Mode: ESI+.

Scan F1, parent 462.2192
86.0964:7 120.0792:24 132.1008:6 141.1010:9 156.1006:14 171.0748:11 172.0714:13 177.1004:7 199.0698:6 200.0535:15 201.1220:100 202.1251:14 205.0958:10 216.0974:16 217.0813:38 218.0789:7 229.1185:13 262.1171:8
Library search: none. No confident formula. Small ions: 86.0964 C5H12N+. Retention 0.6 min.

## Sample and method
Organism or sample type: Homo sapiens
MS platform: maXis
Preparation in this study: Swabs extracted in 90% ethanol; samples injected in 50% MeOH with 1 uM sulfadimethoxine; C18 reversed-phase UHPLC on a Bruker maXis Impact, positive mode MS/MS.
Clinical group: pregnant
Material: vaginal swab
Treatment: after probiotic supplement
Method: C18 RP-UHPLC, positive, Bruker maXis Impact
Data set: Seed - Probiotic Supplement During Pregnancy
